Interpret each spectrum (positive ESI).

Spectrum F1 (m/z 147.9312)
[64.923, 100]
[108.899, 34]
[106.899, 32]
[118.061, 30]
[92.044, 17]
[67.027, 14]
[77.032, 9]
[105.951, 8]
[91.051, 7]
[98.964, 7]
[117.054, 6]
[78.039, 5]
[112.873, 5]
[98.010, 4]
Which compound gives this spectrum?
Reads as inorganic or metal-containing ion. Confidence 0.80. Eluted at 11.7 min.

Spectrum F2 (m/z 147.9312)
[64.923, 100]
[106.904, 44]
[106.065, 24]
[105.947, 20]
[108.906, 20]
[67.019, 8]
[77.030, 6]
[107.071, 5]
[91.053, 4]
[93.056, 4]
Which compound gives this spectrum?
Reads as inorganic or metal-containing ion. Confidence 0.80. Eluted at 11.7 min.

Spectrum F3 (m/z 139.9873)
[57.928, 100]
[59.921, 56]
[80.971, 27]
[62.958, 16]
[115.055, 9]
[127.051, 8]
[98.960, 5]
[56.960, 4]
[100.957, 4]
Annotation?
Reads as inorganic or metal-containing ion. A better scan would help confirm this. Confidence 0.78. Eluted at 7.1 min.

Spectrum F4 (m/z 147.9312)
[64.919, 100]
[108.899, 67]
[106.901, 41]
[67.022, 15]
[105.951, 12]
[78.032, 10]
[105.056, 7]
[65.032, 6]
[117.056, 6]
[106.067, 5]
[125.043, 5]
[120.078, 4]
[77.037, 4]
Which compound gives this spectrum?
Reads as inorganic or metal-containing ion. Confidence 0.80. Eluted at 11.8 min.

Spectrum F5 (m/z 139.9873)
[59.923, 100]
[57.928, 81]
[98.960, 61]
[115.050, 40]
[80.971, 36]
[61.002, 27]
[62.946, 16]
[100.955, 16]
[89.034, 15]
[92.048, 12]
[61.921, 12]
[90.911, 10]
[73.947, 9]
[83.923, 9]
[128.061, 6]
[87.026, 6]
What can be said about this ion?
Reads as inorganic or metal-containing ion. A better scan would help confirm this. Confidence 0.78. Eluted at 7.1 min.

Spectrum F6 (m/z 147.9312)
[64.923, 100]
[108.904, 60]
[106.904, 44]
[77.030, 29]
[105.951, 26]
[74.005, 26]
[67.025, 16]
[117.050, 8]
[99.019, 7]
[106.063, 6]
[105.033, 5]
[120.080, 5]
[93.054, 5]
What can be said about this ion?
Reads as inorganic or metal-containing ion. Confidence 0.80. Eluted at 11.8 min.

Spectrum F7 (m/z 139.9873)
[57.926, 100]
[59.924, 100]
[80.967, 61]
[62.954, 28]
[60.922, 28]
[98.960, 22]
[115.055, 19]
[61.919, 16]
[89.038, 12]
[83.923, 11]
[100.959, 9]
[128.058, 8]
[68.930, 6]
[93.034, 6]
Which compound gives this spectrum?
Reads as inorganic or metal-containing ion. A better scan would help confirm this. Confidence 0.76. Eluted at 7.1 min.

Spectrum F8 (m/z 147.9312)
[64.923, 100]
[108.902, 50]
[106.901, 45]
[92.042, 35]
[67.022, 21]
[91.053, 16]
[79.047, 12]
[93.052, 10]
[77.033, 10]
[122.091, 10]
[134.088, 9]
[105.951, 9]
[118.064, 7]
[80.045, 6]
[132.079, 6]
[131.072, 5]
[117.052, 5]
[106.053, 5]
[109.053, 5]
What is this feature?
Reads as inorganic or metal-containing ion. A better scan would help confirm this. Confidence 0.78. Eluted at 11.7 min.

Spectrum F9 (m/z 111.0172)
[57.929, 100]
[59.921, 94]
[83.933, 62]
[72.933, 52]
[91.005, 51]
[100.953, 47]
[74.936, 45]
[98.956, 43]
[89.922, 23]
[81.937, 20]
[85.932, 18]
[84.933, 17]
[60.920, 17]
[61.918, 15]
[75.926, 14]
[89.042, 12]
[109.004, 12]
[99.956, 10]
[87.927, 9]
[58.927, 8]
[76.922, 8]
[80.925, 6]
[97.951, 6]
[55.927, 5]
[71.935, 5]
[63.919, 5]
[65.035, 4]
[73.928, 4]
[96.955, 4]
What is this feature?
Reads as inorganic or metal-containing ion. A better scan would help confirm this. Confidence 0.78. Eluted at 8.3 min.

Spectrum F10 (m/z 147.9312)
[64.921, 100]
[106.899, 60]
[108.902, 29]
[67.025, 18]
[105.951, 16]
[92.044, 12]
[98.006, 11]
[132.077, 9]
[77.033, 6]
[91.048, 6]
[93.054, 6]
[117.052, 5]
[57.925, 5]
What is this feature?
Reads as inorganic or metal-containing ion. Confidence 0.80. Eluted at 11.7 min.

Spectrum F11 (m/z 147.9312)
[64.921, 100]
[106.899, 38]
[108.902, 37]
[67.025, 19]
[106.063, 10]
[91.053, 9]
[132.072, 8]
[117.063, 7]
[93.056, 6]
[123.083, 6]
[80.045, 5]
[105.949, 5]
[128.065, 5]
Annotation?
Reads as inorganic or metal-containing ion. Confidence 0.80. Eluted at 11.8 min.

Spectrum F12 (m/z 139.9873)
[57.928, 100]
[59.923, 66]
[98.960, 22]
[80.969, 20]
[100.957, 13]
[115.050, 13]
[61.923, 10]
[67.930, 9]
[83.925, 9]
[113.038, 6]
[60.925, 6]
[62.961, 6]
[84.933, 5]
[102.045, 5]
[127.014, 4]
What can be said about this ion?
Reads as inorganic or metal-containing ion. A better scan would help confirm this. Confidence 0.76. Eluted at 7.5 min.

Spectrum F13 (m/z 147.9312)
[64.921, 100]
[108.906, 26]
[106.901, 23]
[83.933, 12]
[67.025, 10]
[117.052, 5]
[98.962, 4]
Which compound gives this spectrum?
Reads as inorganic or metal-containing ion. Confidence 0.80. Eluted at 11.7 min.

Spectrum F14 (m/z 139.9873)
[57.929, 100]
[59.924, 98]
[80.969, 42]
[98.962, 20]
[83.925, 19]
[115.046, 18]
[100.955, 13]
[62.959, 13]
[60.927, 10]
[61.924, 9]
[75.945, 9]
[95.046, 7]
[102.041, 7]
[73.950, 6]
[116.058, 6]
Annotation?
Reads as inorganic or metal-containing ion. A better scan would help confirm this. Confidence 0.76. Eluted at 7.2 min.

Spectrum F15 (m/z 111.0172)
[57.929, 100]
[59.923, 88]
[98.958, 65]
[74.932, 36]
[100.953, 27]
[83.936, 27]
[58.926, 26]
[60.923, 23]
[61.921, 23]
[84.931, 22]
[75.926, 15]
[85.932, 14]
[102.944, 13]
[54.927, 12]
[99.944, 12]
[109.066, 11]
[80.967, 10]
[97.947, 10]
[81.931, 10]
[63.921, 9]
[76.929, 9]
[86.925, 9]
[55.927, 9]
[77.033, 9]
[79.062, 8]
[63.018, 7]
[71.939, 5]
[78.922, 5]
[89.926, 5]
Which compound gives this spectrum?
Reads as inorganic or metal-containing ion. A better scan would help confirm this. Confidence 0.78. Eluted at 9.1 min.

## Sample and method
Organism or sample type: Tasmannia piperita
MS platform: Xevo G2 XS Tof
Preparation in this study: Plant extract analysed by UPLC-QTOF (Xevo G2 XS) in data-dependent acquisition mode.
Method: collision energy ramp 30-45 V
Material: plant extract
Project: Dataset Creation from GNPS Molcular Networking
